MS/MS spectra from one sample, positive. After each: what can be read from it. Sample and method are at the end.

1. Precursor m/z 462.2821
{"peaks": [[462.2813,100,"C24H41NNaO6+ (precursor)"],[208.1335,62,"C12H18NO2+"],[181.1221,58,"C11H17O2+"],[350.1574,37,"C16H25NNaO6+"],[290.1380,32],[226.1429,28,"C12H20NO3+"],[402.2621,24,"C22H37NNaO4+ (C2H4O2 lost)"],[182.1224,16],[150.1245,13,"C8H17NNa+"],[209.1362,9],[147.1152,8],[291.1448,7,"C14H22NNaO4+•"],[163.1145,6],[196.1273,6],[351.1573,6],[227.1377,6],[403.2570,5],[191.1084,5],[169.0998,5],[95.0852,5,"C7H11+"],[149.0945,5,"C8H14NaO+"],[116.0688,4],[121.1052,4],[252.1507,4],[122.0996,4],[190.1280,4],[225.1656,4],[259.2412,4,"C19H31+"],[105.0686,4],[201.1332,4],[180.1479,3],[215.1692,3],[342.2481,3],[179.0605,3],[397.3248,3],[222.0537,3]]}
Assignment: Ion formula probably C24H41NNaO6+. RT 6.8 min.

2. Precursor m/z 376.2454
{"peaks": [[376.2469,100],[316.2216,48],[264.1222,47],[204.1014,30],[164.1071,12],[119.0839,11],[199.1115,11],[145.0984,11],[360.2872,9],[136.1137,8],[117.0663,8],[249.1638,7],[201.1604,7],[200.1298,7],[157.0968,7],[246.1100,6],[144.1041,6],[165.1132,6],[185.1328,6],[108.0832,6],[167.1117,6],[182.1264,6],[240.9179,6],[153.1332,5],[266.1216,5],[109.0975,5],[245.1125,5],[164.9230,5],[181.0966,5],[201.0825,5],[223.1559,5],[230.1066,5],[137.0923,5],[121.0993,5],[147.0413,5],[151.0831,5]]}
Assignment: The ion is C20H35NNaO4+. This ion alone may not settle the call. RT 6.9 min.

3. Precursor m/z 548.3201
{"peaks": [[548.3184,100,"C28H47NNaO8+ (precursor)"],[234.1480,69,"C14H20NO2+"],[488.3010,69,"C28H42NO6+ (H5NaO2 lost)"],[252.1573,37,"C12H23NNaO3+"],[207.1361,32,"C11H20NaO2+"],[376.1740,31,"C18H27NNaO6+"],[188.1435,25,"C13H18N+"],[316.1480,21],[312.1783,18,"C14H27NNaO5+"],[436.1954,14,"C20H31NNaO8+"],[190.1559,12,"C11H21NNa+"],[375.1719,12],[205.1468,11,"C13H19NO+•"],[489.2992,11],[235.1481,11,"C18H19+"],[428.2838,10],[263.0467,10],[189.1304,9],[176.1391,9],[313.2005,9,"C17H29O5+"],[191.1626,8],[294.1711,8,"C16H24NO4+"],[509.2960,8],[95.0874,7],[124.0852,7],[319.1104,7],[216.0947,7],[206.1609,7],[405.2622,7],[136.0844,7],[377.1803,6],[490.3117,6,"C26H45NNaO6+ (C2H2O2 lost)"],[429.2824,6],[161.1275,6],[148.0836,6],[191.1385,6]]}
Assignment: C28H47NNaO8+; most likely C28H47NO8 as [M+Na]+. No structure assigned. This scan alone may not settle the call. RT 6.9 min.

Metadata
Organism: Atta texana
Acquired on: maXis
Study design: A laboratory Atta texana fungus garden fed maple leaves was deconstructed into maple leaves, four fungus garden layers (A to D, top to bottom) and three trash locations (top, middle, bottom). Extracts were profiled by LC-MS/MS to map how molecules change as plant material passes through the garden.
Run details: material: fungus garden; setting: fungus garden layer A; extract: dichloromethane-methanol (2:1); method: C18 reversed phase LC, maXis Q-TOF, ESI positive
Data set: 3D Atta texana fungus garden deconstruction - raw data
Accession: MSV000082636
